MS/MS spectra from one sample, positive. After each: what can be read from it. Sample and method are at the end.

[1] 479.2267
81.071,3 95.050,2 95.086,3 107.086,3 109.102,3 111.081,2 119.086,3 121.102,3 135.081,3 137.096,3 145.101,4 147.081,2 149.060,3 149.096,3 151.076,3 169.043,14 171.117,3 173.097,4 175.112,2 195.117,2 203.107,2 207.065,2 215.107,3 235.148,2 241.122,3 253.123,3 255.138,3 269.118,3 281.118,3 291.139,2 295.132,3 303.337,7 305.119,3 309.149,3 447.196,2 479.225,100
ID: Low-mass fragments fit 171.117 C13H15+, 151.076 C9H11O2+, 149.096 C10H13O+, 145.101 C11H13+, 137.096 C9H13O+, 135.081 C9H11O+, 121.102 C9H13+, 119.086 C9H11+, 111.081 C7H11O+, 109.102 C8H13+, 107.086 C8H11+, 95.086 C7H11+, 95.050 C6H7O+, 81.071 C6H9+. RT 11.4 min.

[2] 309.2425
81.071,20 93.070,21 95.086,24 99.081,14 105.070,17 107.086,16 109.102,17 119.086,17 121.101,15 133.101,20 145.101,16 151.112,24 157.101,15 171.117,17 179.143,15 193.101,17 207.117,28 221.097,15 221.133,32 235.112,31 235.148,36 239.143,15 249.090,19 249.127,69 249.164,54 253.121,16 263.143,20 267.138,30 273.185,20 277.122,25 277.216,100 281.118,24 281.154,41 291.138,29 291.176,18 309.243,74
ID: Ion formula probably C19H33O3+. RT 11.6 min.

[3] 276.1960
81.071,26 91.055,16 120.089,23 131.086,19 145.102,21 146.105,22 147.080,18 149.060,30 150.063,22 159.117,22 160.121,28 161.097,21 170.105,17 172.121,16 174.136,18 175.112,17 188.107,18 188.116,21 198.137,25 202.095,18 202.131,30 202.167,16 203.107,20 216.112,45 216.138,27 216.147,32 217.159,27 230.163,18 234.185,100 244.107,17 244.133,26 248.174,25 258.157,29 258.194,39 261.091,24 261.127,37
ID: Mass differences fit C2H2O to 234.185. Low-mass fragments fit 159.117 C12H15+, 145.102 C11H13+, 131.086 C10H11+, 91.055 C7H7+, 81.071 C6H9+. RT 11.4 min.

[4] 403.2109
95.086,2 [C7H11+] 107.086,2 [C8H11+] 123.056,6 147.081,2 [C10H11O+] 189.052,12 199.112,2 [C14H15O+] 209.133,2 [C16H17+] 211.112,2 [C15H15O+] 223.112,2 [C16H15O+] 227.107,2 [C15H15O2+] 237.128,2 [C17H17O+] 239.144,2 [C17H19O+] 241.159,2 [C17H21O+] 255.138,3 [C17H19O2+] 265.159,2 [C19H21O+] 269.153,3 [C18H21O2+] 279.138,2 283.134,3 [C18H19O3+] 293.154,2 [C20H21O2+] 297.149,2 [C19H21O3+] 311.128,2 311.163,3 315.159,2 [C19H23O4+] 325.143,2 [C20H21O4+] 325.180,2 [C21H25O3+] 329.138,2 [C19H21O5+] 329.175,2 [C20H25O4+] 343.153,3 343.189,5 343.228,2 353.175,2 [C22H25O4+] 371.146,3 371.185,5 [C22H27O5+] 371.222,3 385.200,2 [C23H29O5+] 403.210,100 [precursor]
ID: Ion formula probably C23H31O6+. RT 11.6 min.

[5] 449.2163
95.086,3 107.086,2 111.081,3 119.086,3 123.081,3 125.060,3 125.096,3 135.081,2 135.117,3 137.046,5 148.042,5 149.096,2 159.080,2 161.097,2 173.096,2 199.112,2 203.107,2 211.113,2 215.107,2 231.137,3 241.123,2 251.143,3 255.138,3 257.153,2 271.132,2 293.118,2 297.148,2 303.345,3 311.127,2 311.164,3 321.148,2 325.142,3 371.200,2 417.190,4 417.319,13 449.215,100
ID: Mass differences fit CH4O to 417.190. Low-mass fragments fit 149.096 C10H13O+, 137.046 C5H5N4O+, 135.117 C10H15+, 135.081 C9H11O+, 125.096 C8H13O+, 125.060 C7H9O2+, 123.081 C8H11O+, 119.086 C9H11+, 111.081 C7H11O+, 107.086 C8H11+, 95.086 C7H11+. RT 11.3 min.

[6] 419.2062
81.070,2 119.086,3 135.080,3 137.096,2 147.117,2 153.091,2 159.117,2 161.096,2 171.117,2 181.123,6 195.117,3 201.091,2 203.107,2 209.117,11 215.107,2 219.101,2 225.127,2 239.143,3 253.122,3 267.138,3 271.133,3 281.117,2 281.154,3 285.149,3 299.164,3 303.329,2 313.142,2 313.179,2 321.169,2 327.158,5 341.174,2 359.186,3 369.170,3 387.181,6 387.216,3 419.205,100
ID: Mass differences fit CH4O to 387.181, C2H4O2 to 359.186, C6H12O6 to 239.143. Ranked ion formulas (unconfirmed): C23H31O7+, score 0.80. If right, neutral C23H30O7, [M+H]+. Under C23H31O7+: fragment formulas: 387.181 C22H27O6+, 369.170 C22H25O5+, 359.186 C21H27O5+, 341.174 C21H25O4+, 299.164 C19H23O3+, 285.149 C18H21O3+, 281.154 C19H21O2+, 271.133 C17H19O3+, 267.138 C18H19O2+, 253.122 C17H17O2+, 239.143 C17H19O+, 219.101 C13H15O3+, 215.107 C14H15O2+, 209.117 C12H17O3+, 203.107 C13H15O2+, 201.091 C13H13O2+, 195.117 C15H15+, 181.123 C11H17O2+, 171.117 C13H15+, 161.096 C11H13O+, 159.117 C12H15+, 153.091 C9H13O2+, 147.117 C11H15+, 137.096 C9H13O+, 135.080 C9H11O+, 119.086 C9H11+, 81.070 C6H9+. RT 11.5 min.

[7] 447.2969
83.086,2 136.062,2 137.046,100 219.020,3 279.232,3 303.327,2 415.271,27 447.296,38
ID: Mass differences fit CH4O to 415.271. Low-mass fragments fit 137.046 C5H5N4O+. Ranked ion formulas (unconfirmed): C24H39N4O4+, score 0.33. RT 11.5 min.

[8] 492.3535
60.045,33 [C2H6NO+] 67.055,4 72.045,4 81.071,10 [C6H9+] 83.086,5 [C6H11+] 84.045,5 [C4H6NO+] 85.029,11 [C4H5O2+] 95.086,9 [C7H11+] 102.056,16 [C4H8NO2+] 109.101,8 [C8H13+] 113.024,13 [C5H5O3+] 126.055,6 [C6H8NO2+] 131.034,7 [C5H7O4+] 155.034,22 [C7H7O4+] 159.029,5 [C6H7O5+] 172.061,9 [C7H10NO4+] 173.045,10 [C7H9O5+] 214.071,3 232.082,4 254.285,11 [C17H36N+] 266.284,17 [C18H36N+] 284.295,100 [C18H38NO+] 296.295,4 302.306,60 [C18H40NO2+] 303.249,3 303.332,15 308.295,12 [C20H38NO+] 326.306,38 [C20H40NO2+] 344.316,18 [C20H42NO3+] 367.308,34 408.311,3 426.321,4 [C24H44NO5+] 438.322,12 [C25H44NO5+] 456.332,24 [C25H46NO6+] 474.343,18 [C25H48NO7+] 492.353,80 [precursor]
ID: Likely formula C25H49NO8 ([M+H]+, ion C25H50NO8+). RT 11.3 min.

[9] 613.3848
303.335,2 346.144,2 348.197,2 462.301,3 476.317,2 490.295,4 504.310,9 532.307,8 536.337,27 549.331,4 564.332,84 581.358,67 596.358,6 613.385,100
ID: Mass differences fit CH4O to 581.358. Ranked ion formulas (unconfirmed): C35H53N2O7+, score 0.87. Under C35H53N2O7+: fragments: 596.358 C35H50NO7+, 581.358 C34H49N2O6+, 564.332 C34H46NO6+, 536.337 C33H46NO5+, 532.307 C33H42NO5+, 504.310 C32H42NO4+. RT 11.4 min.

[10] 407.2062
95.086,3 [C7H11+] 107.086,3 [C8H11+] 133.101,3 [C10H13+] 145.101,3 [C11H13+] 157.102,3 [C12H13+] 161.097,3 [C11H13O+] 171.117,3 [C13H15+] 185.097,3 [C13H13O+] 195.117,3 [C15H15+] 197.133,3 [C15H17+] 199.112,3 [C14H15O+] 205.123,3 [C13H17O2+] 227.107,3 [C15H15O2+] 227.144,3 [C16H19O+] 241.123,3 [C16H17O2+] 255.138,4 [C17H19O2+] 265.124,3 269.154,3 [C18H21O2+] 273.128,3 [C20H17O+] 279.139,3 [C19H19O2+] 283.133,3 287.144,3 [C21H19O+] 293.154,3 [C20H21O2+] 315.159,4 [C19H23O4+] 319.170,3 329.155,3 347.165,5 347.186,5 [C20H27O5+] 347.203,3 361.180,3 361.217,3 375.178,6 375.234,4 389.174,3 389.212,3 407.205,100 [precursor]
ID: Ion formula probably C22H31O7+. RT 11.5 min.

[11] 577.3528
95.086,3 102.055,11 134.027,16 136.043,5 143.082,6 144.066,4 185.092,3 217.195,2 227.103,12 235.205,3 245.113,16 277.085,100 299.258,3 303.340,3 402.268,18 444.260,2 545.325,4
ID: Low-mass fragments fit 143.082 C6H11N2O2+, 102.055 C4H8NO2+. RT 11.4 min.

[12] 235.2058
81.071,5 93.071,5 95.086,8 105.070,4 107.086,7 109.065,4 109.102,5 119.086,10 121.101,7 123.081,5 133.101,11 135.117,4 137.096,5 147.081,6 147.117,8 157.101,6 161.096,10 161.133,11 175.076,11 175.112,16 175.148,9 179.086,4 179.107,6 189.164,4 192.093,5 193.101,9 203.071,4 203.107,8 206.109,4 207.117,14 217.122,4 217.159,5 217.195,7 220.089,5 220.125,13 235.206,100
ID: Ion formula probably C16H27O+. RT 11.6 min.

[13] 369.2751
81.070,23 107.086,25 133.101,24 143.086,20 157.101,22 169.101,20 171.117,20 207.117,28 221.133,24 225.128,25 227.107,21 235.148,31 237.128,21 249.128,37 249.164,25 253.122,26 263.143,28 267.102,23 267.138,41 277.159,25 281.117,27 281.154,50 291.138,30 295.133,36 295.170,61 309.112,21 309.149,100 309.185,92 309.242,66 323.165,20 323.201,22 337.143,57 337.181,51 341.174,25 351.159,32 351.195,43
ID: Low-mass fragments fit 169.101 C13H13+, 157.101 C12H13+, 143.086 C11H11+, 133.101 C10H13+, 107.086 C8H11+, 81.070 C6H9+. RT 11.6 min.

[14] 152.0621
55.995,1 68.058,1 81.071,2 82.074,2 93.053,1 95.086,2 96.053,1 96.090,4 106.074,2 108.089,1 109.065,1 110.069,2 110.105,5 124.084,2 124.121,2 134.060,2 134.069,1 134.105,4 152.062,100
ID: No confident match or formula. RT 11.6 min.

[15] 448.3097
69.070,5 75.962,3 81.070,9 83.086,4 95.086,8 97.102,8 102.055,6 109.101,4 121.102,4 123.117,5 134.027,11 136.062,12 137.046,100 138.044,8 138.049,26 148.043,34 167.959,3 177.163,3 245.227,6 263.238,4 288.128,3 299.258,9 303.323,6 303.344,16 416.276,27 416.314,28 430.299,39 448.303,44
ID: Mass differences fit H2O to 430.299. Low-mass fragments fit 137.046 C5H5N4O+, 136.062 C5H6N5+, 102.055 C4H8NO2+, 97.102 C7H13+, 95.086 C7H11+, 81.070 C6H9+, 69.070 C5H9+. RT 11.4 min.

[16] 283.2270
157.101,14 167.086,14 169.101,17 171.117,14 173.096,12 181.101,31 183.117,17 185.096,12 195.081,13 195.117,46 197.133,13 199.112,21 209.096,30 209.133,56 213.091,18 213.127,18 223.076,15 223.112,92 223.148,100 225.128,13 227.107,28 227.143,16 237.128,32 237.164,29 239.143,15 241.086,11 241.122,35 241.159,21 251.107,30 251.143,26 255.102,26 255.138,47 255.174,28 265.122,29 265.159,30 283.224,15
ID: Unassigned. RT 11.4 min.

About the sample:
Listed for the study as a whole: Synechococcus, environmental samples
Mass spectrometer: Orbitrap QExactive HF
Preparation in this study: Solid-phase extracted DOM and algal extracts, reversed-phase LC, Orbitrap Q Exactive HF, positive mode MS2.
Material: mixture of algal extract and marine DOM
Study: DOM Interlab-LCMS 2021 - lab15
Keywords: DOM, Interlab Study
